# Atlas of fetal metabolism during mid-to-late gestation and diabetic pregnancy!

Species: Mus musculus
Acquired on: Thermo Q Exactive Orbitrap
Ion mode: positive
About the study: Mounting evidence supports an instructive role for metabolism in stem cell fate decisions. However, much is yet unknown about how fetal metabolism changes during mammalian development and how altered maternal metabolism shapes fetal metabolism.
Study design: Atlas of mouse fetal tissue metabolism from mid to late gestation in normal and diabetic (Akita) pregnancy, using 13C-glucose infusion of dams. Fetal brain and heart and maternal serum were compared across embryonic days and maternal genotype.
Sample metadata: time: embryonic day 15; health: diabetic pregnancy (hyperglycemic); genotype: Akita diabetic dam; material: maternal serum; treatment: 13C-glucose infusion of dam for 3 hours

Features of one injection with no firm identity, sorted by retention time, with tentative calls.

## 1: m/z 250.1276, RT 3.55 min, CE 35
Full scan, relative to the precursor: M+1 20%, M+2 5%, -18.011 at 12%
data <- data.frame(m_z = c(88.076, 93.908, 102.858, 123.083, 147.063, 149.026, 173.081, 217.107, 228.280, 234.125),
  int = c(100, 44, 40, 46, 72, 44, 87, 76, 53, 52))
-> Composition C10H20NO6+; not identified further. This scan alone may not settle the call. Some main peaks are unassigned, so the spectrum may be mixed.

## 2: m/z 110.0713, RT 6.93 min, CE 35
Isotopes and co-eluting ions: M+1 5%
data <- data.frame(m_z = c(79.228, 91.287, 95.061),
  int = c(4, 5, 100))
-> Composition C5H8N3+; not identified further. Possibly formed in the source.

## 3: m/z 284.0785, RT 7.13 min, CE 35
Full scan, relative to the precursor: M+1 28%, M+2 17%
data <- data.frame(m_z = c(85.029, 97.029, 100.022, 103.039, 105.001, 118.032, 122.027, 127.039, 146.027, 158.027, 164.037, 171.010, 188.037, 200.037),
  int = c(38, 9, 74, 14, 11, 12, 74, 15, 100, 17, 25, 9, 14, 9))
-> Mass differences fit C6H10O5 to 122.027. Small ions: 103.039 C4H7O3+, 97.029 C5H5O2+, 85.029 C4H5O2+.

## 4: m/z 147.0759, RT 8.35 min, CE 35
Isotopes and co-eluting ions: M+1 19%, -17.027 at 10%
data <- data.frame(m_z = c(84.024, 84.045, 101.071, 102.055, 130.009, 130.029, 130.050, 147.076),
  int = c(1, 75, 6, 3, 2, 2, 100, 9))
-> Mass differences fit NH3 to 130.050. Small ions: 130.050 C5H8NO3+, 101.071 C4H9N2O+, 84.045 C4H6NO+. Commonly read as 84.045 (glutamate or glutamine fragment), though other structures fit.

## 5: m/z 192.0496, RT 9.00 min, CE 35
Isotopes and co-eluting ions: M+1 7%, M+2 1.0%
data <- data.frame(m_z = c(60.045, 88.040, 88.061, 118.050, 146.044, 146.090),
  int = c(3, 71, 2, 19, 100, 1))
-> Likely Nitrilotriacetic acid, O=C(O)CN(CC(=O)O)CC(=O)O (C6H9NO6, [M+H]+). (p = 0.88).
Peaks:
  146.044: C5H8NO4+ loss of CH2O2
  118.050: C4H8NO3+ loss of C2H2O3
  88.040: C3H6NO2+
Possible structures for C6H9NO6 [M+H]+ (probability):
  Nitrilotriacetic acid, O=C(O)CN(CC(=O)O)CC(=O)O: 88%
  something else: 12%

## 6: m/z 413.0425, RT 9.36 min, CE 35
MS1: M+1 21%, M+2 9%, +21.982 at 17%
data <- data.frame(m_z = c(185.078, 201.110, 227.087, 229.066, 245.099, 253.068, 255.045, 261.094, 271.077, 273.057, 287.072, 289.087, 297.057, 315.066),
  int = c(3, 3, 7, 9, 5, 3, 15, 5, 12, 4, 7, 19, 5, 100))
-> Mass differences fit H3PO4 to 315.066. Ranked ion formulas (unconfirmed): C11H19N4O7P2S+ 0.09.

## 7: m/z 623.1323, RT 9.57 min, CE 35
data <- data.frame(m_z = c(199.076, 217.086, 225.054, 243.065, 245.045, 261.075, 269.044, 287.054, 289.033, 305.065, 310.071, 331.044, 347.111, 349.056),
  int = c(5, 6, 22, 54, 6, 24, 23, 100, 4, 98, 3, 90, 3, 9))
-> Ranked ion formulas (unconfirmed): C38H23O9+ 0.20.

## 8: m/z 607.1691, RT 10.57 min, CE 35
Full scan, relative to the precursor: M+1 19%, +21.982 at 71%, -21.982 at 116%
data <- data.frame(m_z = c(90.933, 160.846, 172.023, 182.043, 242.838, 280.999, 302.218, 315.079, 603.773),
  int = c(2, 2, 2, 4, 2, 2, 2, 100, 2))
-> Tentatively EDTA, O=C(O)CN(CCN(CC(=O)O)CC(=O)O)CC(=O)O (C10H16N2O8, [2M+Na]+). Another ion of the same compound would help confirm this. (p = 0.54)

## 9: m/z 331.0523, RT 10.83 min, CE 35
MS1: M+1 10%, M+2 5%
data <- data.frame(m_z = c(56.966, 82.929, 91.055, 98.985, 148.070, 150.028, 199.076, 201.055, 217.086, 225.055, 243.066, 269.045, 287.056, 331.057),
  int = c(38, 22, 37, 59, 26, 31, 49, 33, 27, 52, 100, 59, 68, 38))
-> Composition C10H16KN2O8+; not identified further. Another ion of the same compound would help confirm this. Some main peaks are unassigned, so the spectrum may be mixed.

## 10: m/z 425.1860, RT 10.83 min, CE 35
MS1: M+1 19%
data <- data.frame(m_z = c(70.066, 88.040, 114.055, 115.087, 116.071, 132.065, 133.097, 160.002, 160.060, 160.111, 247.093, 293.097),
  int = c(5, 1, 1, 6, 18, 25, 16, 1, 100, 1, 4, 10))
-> Best ion formula, uncertain: C15H29N4O10+. (p = 0.64).
Peaks:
  293.097: C10H17N2O8+
  160.060: C6H10NO4+
  133.097: C5H13N2O2+
  132.065: C5H10NO3+
  116.071: C5H10NO2+
  115.087: C5H11N2O+
  70.066: C4H8N+

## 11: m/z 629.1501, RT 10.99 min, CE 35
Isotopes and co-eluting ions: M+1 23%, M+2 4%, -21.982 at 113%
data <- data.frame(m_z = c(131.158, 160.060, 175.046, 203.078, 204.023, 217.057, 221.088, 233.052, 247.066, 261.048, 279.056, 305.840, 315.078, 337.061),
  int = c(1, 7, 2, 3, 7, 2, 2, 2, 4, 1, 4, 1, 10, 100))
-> Ranked ion formulas (unconfirmed): C22H30N4NaO16+ 0.25.

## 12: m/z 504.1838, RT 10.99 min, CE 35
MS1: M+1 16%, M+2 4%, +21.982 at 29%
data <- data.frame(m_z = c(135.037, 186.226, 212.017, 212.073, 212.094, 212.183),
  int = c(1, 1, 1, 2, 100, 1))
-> Ranked ion formulas (unconfirmed): C17H34N3O12S+ 0.19.

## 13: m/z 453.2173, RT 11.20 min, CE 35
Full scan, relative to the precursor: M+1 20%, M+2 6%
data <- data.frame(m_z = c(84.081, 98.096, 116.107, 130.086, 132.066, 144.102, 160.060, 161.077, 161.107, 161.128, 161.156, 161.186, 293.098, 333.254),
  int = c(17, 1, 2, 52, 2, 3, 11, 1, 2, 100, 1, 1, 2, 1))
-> Small ions: 84.081 C5H10N+. Commonly read as 84.081 (lysine or pipecolate immonium), though other structures fit. Ranked ion formulas (unconfirmed): C17H33N4O10+ 0.38.

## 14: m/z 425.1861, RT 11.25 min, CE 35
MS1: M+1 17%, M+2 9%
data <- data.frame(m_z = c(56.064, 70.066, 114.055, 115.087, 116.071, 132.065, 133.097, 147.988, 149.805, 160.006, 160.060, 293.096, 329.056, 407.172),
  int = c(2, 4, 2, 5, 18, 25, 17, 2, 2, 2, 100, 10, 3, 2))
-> Best ion formula, uncertain: C15H29N4O10+. (p = 0.64).
Peaks:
  293.096: C10H17N2O8+
  160.060: C6H10NO4+
  133.097: C5H13N2O2+
  132.065: C5H10NO3+
  116.071: C5H10NO2+
  115.087: C5H11N2O+

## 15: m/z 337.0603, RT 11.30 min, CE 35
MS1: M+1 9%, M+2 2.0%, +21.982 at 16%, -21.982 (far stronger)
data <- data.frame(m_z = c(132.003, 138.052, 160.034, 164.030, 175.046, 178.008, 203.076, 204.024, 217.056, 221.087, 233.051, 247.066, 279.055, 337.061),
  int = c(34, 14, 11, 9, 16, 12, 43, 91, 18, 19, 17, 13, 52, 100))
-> Unassigned.

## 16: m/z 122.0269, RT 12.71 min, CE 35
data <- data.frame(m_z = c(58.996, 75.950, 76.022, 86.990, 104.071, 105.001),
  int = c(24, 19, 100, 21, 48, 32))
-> [M+H]+ of C3H7NO2S; a weak lead is Cysteine, NC(CS)C(=O)O or something close to it. Likely class: Carboxylic acids and derivatives. (p = 0.59) The spectrum may be mixed.
Peaks:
  105.001: C3H5O2S+ loss of NH3
  86.990: C3H3OS+ loss of H2O + NH3
  76.022: C2H6NS+ loss of CH2O2
  58.996: C2H3S+ loss of CH5NO2
Possible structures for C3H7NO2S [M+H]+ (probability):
  Cysteine, NC(CS)C(=O)O: 39%
  something else: 61%

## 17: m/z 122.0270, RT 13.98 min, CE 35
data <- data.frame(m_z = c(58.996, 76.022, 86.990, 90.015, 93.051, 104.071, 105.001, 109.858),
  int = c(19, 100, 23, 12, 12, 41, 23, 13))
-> [M+H]+ of C3H7NO2S; a weak lead is Cysteine, NC(CS)C(=O)O or something close to it. (p = 0.59) The spectrum may be mixed.
Peaks:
  105.001: C3H5O2S+ loss of NH3
  86.990: C3H3OS+ loss of H2O + NH3
  76.022: C2H6NS+ loss of CH2O2
  58.996: C2H3S+ loss of CH5NO2
Possible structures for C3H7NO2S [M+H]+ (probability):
  Cysteine, NC(CS)C(=O)O: 38%
  something else: 62%

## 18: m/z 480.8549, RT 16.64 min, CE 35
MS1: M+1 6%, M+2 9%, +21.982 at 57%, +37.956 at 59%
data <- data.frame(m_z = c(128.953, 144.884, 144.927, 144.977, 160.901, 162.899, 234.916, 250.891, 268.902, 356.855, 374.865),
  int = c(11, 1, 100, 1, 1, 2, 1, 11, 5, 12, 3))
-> Likely inorganic or metal-containing ion. (p = 0.80)

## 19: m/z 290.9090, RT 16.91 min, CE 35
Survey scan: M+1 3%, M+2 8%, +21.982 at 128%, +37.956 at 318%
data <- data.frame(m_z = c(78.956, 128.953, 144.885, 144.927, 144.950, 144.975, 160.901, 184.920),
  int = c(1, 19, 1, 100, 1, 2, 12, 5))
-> Likely inorganic or metal-containing ion. (p = 0.80)

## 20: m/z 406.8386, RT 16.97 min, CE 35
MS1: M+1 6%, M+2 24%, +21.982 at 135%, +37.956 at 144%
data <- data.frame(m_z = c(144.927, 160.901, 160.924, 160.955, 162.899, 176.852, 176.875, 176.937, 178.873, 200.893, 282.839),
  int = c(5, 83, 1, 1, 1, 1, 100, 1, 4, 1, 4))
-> Likely inorganic or metal-containing ion. (p = 0.80)

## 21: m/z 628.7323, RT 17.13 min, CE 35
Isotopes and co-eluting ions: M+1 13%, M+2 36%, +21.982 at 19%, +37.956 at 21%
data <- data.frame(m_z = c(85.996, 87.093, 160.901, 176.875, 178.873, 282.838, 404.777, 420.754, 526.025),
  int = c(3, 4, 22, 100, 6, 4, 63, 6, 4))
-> Likely inorganic or metal-containing ion. (p = 0.80)

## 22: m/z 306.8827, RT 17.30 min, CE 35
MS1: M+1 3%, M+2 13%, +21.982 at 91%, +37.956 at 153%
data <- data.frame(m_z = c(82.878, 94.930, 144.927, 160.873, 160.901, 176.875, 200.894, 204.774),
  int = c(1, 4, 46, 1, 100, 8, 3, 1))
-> Likely inorganic or metal-containing ion. (p = 0.80)

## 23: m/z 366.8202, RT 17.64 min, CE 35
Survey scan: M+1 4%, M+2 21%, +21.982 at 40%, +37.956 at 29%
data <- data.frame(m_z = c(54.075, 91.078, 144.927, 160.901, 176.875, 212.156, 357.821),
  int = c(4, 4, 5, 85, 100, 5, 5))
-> Likely inorganic or metal-containing ion. (p = 0.80)

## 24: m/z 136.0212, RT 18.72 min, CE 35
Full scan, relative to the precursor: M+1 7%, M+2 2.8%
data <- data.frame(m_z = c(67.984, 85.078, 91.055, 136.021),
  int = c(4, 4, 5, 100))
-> Best ion formula, uncertain: C7H6NS+.

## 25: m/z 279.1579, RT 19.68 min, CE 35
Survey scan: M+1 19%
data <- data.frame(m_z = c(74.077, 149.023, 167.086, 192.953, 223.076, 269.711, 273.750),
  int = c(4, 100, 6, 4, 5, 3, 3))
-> C16H23O4+; most likely C16H22O4 as [M+H]+. No structure assigned. (p = 0.70).
Peaks:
  167.086: C13H11+
  149.023: C8H5O3+
Possible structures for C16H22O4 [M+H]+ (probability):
  Diisobutyl phthalate, CC(C)COC(=O)c1ccccc1C(=O)OCC(C)C: 29%
  Dibutyl phthalate, CCCCOC(=O)c1ccccc1C(=O)OCCCC: 6%
  MEHP, CCCCC(CC)COC(=O)c1ccccc1C(=O)O: 4%
  Octyl hydrogen phthalate, CCCCCCCCOC(=O)c1ccccc1C(=O)O: 3%
  something else: 58%

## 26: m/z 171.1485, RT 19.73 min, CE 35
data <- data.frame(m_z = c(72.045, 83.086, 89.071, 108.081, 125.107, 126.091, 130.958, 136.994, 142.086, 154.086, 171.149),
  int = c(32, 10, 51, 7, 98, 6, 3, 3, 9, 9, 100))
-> C9H19N2O+; most likely C9H18N2O as [M+H]+. No structure assigned. (p = 0.81) The spectrum may be mixed.
Peaks:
  171.149: precursor
  126.091: C7H12NO+ loss of C2H7N
  125.107: C7H13N2+ loss of C2H6O
  108.081: C7H10N+ loss of C2H9NO
  89.071: C3H9N2O+ loss of C6H10
  83.086: C6H11+ loss of C3H8N2O
  72.045: C3H6NO+ loss of C6H13N

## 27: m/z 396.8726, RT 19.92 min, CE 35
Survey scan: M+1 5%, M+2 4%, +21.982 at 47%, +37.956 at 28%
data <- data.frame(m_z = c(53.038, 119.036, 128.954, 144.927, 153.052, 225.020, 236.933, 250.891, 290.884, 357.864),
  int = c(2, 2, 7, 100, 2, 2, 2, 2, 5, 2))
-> Likely inorganic or metal-containing ion. (p = 0.80)

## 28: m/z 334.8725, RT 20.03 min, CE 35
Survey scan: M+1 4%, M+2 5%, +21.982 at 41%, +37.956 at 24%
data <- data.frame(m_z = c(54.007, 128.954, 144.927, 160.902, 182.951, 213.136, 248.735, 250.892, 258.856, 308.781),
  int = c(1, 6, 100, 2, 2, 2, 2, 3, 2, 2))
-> Likely inorganic or metal-containing ion. (p = 0.80)

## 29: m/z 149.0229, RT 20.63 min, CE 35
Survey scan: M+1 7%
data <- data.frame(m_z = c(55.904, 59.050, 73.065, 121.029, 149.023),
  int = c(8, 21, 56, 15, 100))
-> Best ion formula, uncertain: C8H5O3+. This scan alone may not settle the call.
